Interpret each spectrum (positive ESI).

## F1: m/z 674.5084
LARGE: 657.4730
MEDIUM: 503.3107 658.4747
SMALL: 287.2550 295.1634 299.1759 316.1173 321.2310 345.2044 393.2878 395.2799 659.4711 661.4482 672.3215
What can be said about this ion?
Neutral losses: NH3 to 657.4730. Formula candidates: C37H73NO7P+, score 0.10. RT 25.0 min.

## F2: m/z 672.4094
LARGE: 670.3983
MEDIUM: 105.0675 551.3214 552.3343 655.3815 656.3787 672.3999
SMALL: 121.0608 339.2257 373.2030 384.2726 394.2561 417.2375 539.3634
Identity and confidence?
Neutral losses: NH3 to 655.3815. Formula candidates: C38H58NO9+, score 0.31. RT 24.3 min.

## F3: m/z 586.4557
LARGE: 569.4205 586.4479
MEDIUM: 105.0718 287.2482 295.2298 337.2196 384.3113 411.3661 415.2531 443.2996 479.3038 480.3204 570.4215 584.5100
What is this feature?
Ion formula probably C29H64NO10+. A better scan would help confirm this. RT 25.3 min.

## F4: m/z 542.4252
LARGE: 525.3959 [C27H57O9+ (loss of NH3)]
MEDIUM: 287.2455 371.2216 [C16H35O9+ (loss of C11H25N)] 409.2814 426.1072 481.3587 501.2735 526.4096
SMALL: 101.0752 111.1140 133.0796 313.2646 327.1964 [C14H31O8+] 437.3390
Best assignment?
Ion formula probably C27H60NO9+. A better scan would help confirm this. RT 25.3 min.

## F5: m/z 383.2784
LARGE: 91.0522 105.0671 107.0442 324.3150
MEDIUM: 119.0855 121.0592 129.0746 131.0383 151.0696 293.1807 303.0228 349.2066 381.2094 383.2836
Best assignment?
Unassigned. RT 24.1 min.

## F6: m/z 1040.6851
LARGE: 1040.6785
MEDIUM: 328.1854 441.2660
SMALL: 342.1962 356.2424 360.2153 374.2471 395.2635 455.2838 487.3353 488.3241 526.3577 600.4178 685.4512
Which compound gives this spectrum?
Ion formula probably C52H94N7O14+. RT 26.2 min.
Possible structures for C52H93N7O14 [M+H]+ (probability): Gageostatin A, CCC(C)CCCCCCCC(O)CC(=O)NC(CCC(=O)O)C(=O)NC(CC(C)C)C(=O)NC(CC(C)C)C(=O)NC(C(=O)NC(CC(=O)O)C(=O)NC(CC(C)C)C(=O)NC(CC(C)C)C(=O)O)C(C)C: 12%; CC(C)CCCCCCCC(O)CC(=O)NC(CCC(=O)O)C(=O)NC(CC(=O)NC(CC(C)C)C(=O)NC(C(=O)NC(CC(=O)O)C(=O)NC(CC(C)C)C(=O)NC(CC(C)C)C(=O)O)C(C)C)CC(C)C: 4%; CCCCCCCCCCCC(O)CC(=O)NC(CCC(=O)O)C(=O)NC(CC(C)C)C(=O)NC(CC(C)C)C(=O)NC(C(=O)NC(CC(=O)O)C(=O)NC(CC(C)C)C(=O)NC(CC(C)C)C(=O)O)C(C)C: 4%; not listed: 80%

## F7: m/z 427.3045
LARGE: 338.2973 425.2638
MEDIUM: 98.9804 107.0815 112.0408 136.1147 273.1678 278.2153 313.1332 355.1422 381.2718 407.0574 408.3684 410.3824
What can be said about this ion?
Composition C24H43O6+; not identified further. This ion alone may not settle the call. Much of the strong signal is not assigned to this ion. RT 24.1 min.

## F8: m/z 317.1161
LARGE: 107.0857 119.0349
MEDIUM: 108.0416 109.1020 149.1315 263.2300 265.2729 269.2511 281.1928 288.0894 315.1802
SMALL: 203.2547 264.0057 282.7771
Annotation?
By mass alone: 109.1020 C8H13+, 107.0857 C8H11+. Formula candidates: C16H18ClN4O+, score 0.22. RT 25.0 min.

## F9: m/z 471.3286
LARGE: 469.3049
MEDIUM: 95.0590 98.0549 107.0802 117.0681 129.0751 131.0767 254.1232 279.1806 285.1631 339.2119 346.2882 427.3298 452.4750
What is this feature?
Ion formula probably C26H47O7+. This ion alone may not settle the call. Much of the strong signal is not assigned to this ion. RT 24.0 min.

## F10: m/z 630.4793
LARGE: 613.4476 [C31H65O11+ (loss of NH3)] 630.4744 [C31H68NO11+ precursor]
MEDIUM: 287.2667 614.4531
SMALL: 117.0912 [C6H13O2+] 119.0796 351.2460 353.2511 [C17H37O7+] 383.2039 415.2428 437.3504 [C23H49O7+ (loss of C8H19NO4)] 570.4318 615.4412 628.5015
What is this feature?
Ion formula probably C31H68NO11+. A better scan would help confirm this. RT 25.1 min.
Possible structures for C31H64O11 [M+NH4]+ (probability): CCCCCCCCCCCOCCOCCOCCOCCOCCOCCOCCOCCOCCOCCO: 32%; not listed: 68%

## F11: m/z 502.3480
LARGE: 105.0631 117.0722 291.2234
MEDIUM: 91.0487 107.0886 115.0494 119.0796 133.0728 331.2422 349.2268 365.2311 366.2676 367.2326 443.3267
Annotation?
By mass alone: 119.0796 C4H11N2O2+. RT 24.9 min.

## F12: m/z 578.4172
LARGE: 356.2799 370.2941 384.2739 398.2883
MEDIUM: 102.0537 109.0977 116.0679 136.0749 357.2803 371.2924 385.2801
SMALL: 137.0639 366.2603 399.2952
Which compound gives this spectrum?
By mass alone: 102.0537 C4H8NO2+. Formula candidates: C32H56N3O6+, score 0.16. RT 24.1 min.

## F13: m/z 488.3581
LARGE: 359.2054 [C18H31O7+ (*c1ccc(OCCOCCOCCOCCOCCOCCO)cc1)] 471.3299 [C26H47O7+ (loss of NH3)]
MEDIUM: 277.2130
SMALL: 121.0643 [C8H9O+] 133.0905 271.1511 [C14H23O5+] 278.2186 315.1719 321.2420 360.2126 361.2133 472.3298 [C25H46NO7+ (loss of CH4)] 488.3588 [C26H50NO7+ precursor]
What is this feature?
Likely CC(C)(C)CC(C)(C)c1ccc(OCCOCCOCCOCCOCCOCCO)cc1 (C26H46O7, [M+NH4]+). Likely class: Benzene and substituted derivatives. RT 24.0 min.
Possible structures for C26H46O7 [M+NH4]+ (probability): CC(C)(C)CC(C)(C)c1ccc(OCCOCCOCCOCCOCCOCCO)cc1: 73%; not listed: 27%

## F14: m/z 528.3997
LARGE: 384.3092 [C22H42NO4+ (loss of C6H12N2O2)] 510.3881 [C28H52N3O5+ (loss of H2O)]
MEDIUM: 272.1553 273.1430 [C12H21N2O5+] 290.1688 [C12H24N3O5+] 383.3232 [C22H43N2O3+ (loss of C6H11NO3)] 385.3080 500.4009 [C27H54N3O5+ (loss of CO)] 511.3767 [C28H51N2O6+ (loss of NH3)] 528.4003 [C28H54N3O6+ precursor]
SMALL: 154.0896 255.1347 401.3283 493.3584 [C28H49N2O5+ (loss of H2O + NH3)]
Which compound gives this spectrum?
Likely formula C28H53N3O6 ([M+H]+, ion C28H54N3O6+). RT 25.6 min.

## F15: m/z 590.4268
LARGE: 573.3942 [C31H57O9+ (loss of NH3)] 590.4241 [C31H60NO9+ precursor]
MEDIUM: 291.2313 [C19H31O2+] 335.2558 447.2590 [C22H39O9+ (loss of C9H21N)] 574.4005
SMALL: 121.0659 [C8H9O+] 133.0892 359.2061 [C18H31O7+] 379.2851 448.2519 [C21H38NO9+ (loss of C10H22)] 529.3680 [C29H53O8+ (loss of C2H7NO)] 575.4044 588.3333
Identity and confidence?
Ion formula probably C31H60NO9+. RT 25.7 min.
Possible structures for C31H56O9 [M+NH4]+ (probability): CCCCCCCCCc1ccc(OCCOCCOCCOCCOCCOCCOCCOCCO)cc1: 13%; CCCCCCC(C)(C)c1ccc(OCCOCCOCCOCCOCCOCCOCCOCCO)cc1: 7%; not listed: 80%

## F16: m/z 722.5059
LARGE: 722.5027 [C37H72NO12+ precursor]
MEDIUM: 705.4721 [C37H69O12+ (loss of NH3)]
SMALL: 119.0896 121.0861 [C5H13O3+] 291.2306 [C19H31O2+] 309.1889 [C14H29O7+] 335.2549 [C21H35O3+] 353.2048 371.2920 [C25H39O2+] 479.2951 537.4771 579.3365 [C28H51O12+ (loss of C9H21N)] 706.4774 707.4890
Best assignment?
Ion formula probably C37H72NO12+. RT 25.4 min.

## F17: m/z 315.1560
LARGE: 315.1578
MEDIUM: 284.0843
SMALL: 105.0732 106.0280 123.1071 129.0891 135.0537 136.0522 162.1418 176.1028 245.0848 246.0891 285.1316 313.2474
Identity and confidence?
Composition C17H24NaO4+; not identified further. This ion alone may not settle the call. RT 26.3 min.

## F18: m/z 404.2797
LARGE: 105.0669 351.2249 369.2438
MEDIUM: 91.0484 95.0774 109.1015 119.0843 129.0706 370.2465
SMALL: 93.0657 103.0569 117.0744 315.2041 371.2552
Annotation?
Likely formula C24H34O4 ([M+NH4]+, ion C24H38NO4+). Much of the strong signal is not assigned to this ion. RT 24.7 min.

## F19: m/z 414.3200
LARGE: 271.1503 [C14H23O5+ (loss of C9H21N)]
MEDIUM: 397.2981
SMALL: 91.0545 [C7H7+] 103.0589 107.0476 119.0424 121.0633 [C8H9O+] 133.0880 272.1560 291.2271 292.2449 381.3067 398.2939
Best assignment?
[M+NH4]+ of C23H40O5; a weak lead is CCCCCCC(C)(C)c1ccc(OCCOCCOCCOCCO)cc1 or something close to it. RT 26.1 min.
Possible structures for C23H40O5 [M+NH4]+ (probability): CCCCCCC(C)(C)c1ccc(OCCOCCOCCOCCO)cc1: 41%; not listed: 59%

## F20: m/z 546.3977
LARGE: 528.3945 529.3753 [C29H53O8+ (loss of NH3)]
MEDIUM: 100.0713 111.0398 270.0321 272.1565 291.2276 [C19H31O2+] 384.2983 403.2300 [C20H35O8+ (loss of C9H21N)] 483.3727 510.4002 511.3809 530.3732 546.4041
Annotation?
Ion formula probably C29H56NO8+. A better scan would help confirm this. RT 25.6 min.

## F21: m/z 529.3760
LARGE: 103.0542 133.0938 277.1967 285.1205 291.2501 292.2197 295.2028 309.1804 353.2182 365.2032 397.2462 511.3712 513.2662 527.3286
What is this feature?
Ion formula probably C29H53O8+. This ion alone may not settle the call. RT 25.8 min.

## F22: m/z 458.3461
LARGE: 315.1761 [C16H27O6+ (loss of C9H21N)]
MEDIUM: 316.1858 438.4289 441.3190 [C25H45O6+ (loss of NH3)]
SMALL: 121.0655 [C8H9O+] 133.0800 291.2303 326.3058 [C20H40NO2+ (loss of C5H8O4)] 354.2906 439.4276 440.4335 442.3251
What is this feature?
Likely formula C25H44O6 ([M+NH4]+, ion C25H48NO6+). RT 26.0 min.
Possible structures for C25H44O6 [M+NH4]+ (probability): CCCCCCC(C)(C)c1ccc(OCCOCCOCCOCCOCCO)cc1: 26%; CCCCCCCCCc1ccc(OCCOCCOCCOCCOCCO)cc1: 11%; CCCCCC(C)(CC)c1ccc(OCCOCCOCCOCCOCCO)cc1: 4%; not listed: 59%

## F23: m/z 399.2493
LARGE: 299.1599 [C12H28O6P+ (loss of C6H12O)]
MEDIUM: 98.9794 399.2544
SMALL: 101.0983 105.0648 117.0639 128.0628 273.1863 293.1543 300.1635 347.2106 365.2061 [C17H34O6P+ (loss of CH6O)] 367.2261 397.4082
Annotation?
[M+H]+ of C18H39O7P; probably Tri(butoxyethyl)phosphate, CCCCOCCOP(=O)(OCCOCCCC)OCCOCCCC or a near isomer. Likely class: Organic phosphoric acids and derivatives. RT 24.2 min.
Possible structures for C18H39O7P [M+H]+ (probability): Tri(butoxyethyl)phosphate, CCCCOCCOP(=O)(OCCOCCCC)OCCOCCCC: 63%; tris[1-(2-methylpropoxy)ethyl] phosphate, CC(C)COC(C)OP(=O)(OC(C)OCC(C)C)OC(C)OCC(C)C: 9%; not listed: 28%

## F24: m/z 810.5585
LARGE: 810.5620 [C41H80NO14+ precursor]
MEDIUM: 793.5253 [C41H77O14+ (loss of NH3)] 794.5191 [C40H76NO14+ (loss of CH4)]
SMALL: 95.0829 111.0973 121.1411 303.1862 335.0885 [C20H15O5+] 341.1712 [C21H25O4+] 349.1960 439.2198 469.1857 [C19H33O13+] 637.8936 715.8815
Best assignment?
Ion formula probably C41H80NO14+. A better scan would help confirm this. RT 25.1 min.

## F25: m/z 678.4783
LARGE: 661.4501 [C35H65O11+ (loss of NH3)] 678.4750 [C35H68NO11+ precursor]
MEDIUM: 662.4531
SMALL: 107.0476 [C7H7O+] 121.0612 133.0864 [C6H13O3+] 291.2320 [C19H31O2+] 295.1566 309.2007 311.1573 335.2579 [C21H35O3+] 379.2726 535.3160 663.4569
Which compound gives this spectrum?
Ion formula probably C35H68NO11+. A better scan would help confirm this. RT 25.5 min.

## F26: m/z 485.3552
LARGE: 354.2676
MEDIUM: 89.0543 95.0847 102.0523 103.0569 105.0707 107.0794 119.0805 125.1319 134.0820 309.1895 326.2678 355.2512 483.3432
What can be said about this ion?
By mass alone: 125.1319 C9H17+, 107.0794 C3H11N2O2+. RT 26.1 min.

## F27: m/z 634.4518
LARGE: 617.4222 [C33H61O10+ (loss of NH3)] 634.4479 [C33H64NO10+ precursor]
MEDIUM: 291.2270 618.4255
SMALL: 105.0638 133.0823 279.1519 335.2563 [C21H35O3+] 336.2557 491.2844 [C24H43O10+ (loss of C9H21N)] 502.3039 573.3962 [C31H57O9+ (loss of C2H7NO)] 619.4216 632.4272
What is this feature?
Tentatively Nonoxynol-9, CCCCCCCCCc1ccc(OCCOCCOCCOCCOCCOCCOCCOCCOCCO)cc1 (C33H60O10, [M+NH4]+). RT 25.6 min.
Possible structures for C33H60O10 [M+NH4]+ (probability): Nonoxynol-9, CCCCCCCCCc1ccc(OCCOCCOCCOCCOCCOCCOCCOCCOCCO)cc1: 51%; CCC(C)CCC(CC)c1ccc(OCCOCCOCCOCCOCCOCCOCCOCCOCCO)cc1: 8%; CCC(C)CC(C)(CC)c1ccc(OCCOCCOCCOCCOCCOCCOCCOCCOCCO)cc1: 7%; CCCCCCC(C)(C)c1ccc(OCCOCCOCCOCCOCCOCCOCCOCCOCCO)cc1: 3%; not listed: 31%

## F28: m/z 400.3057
LARGE: 271.1513 [C14H23O5+ (loss of C8H19N)]
MEDIUM: 272.1552
SMALL: 91.0515 98.9782 103.0486 107.0824 121.0617 277.2240 278.2197 286.2334 [C16H32NO3+ (loss of C6H10O2)] 365.1979 367.2219 383.2742 [C22H39O5+ (loss of NH3)] 398.3549
Which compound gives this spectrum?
Likely formula C22H38O5 ([M+NH4]+, ion C22H42NO5+). A better scan would help confirm this. RT 24.1 min.
Possible structures for C22H38O5 [M+NH4]+ (probability): Triton X-45(n=4), CC(C)(C)CC(C)(C)c1ccc(OCCOCCOCCOCCO)cc1: 42%; CCCCCC(C)(C)c1ccc(OCCOCCOCCOCCO)cc1: 3%; not listed: 55%

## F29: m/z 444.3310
LARGE: 315.1793 [C16H27O6+ (*c1ccc(OCCOCCOCCOCCOCCO)cc1)]
MEDIUM: 316.1854 427.3030 [C24H43O6+ (loss of NH3)]
SMALL: 103.0530 105.0696 121.0600 271.1515 277.2158 428.2991 [C23H42NO6+ (loss of CH4)]
Identity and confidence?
Likely CC(C)(C)CC(C)(C)c1ccc(OCCOCCOCCOCCOCCO)cc1 (C24H42O6, [M+NH4]+). RT 24.0 min.
Possible structures for C24H42O6 [M+NH4]+ (probability): CC(C)(C)CC(C)(C)c1ccc(OCCOCCOCCOCCOCCO)cc1: 74%; not listed: 26%

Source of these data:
Source: Bacillus velezensis
Mass spectrometer: micrOTOF-Q II
Extract: ethyl acetate
Method: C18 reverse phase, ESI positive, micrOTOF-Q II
Medium: A1 liquid medium
Insecticidal activity class: C
Material: bacterial culture extract
Dataset: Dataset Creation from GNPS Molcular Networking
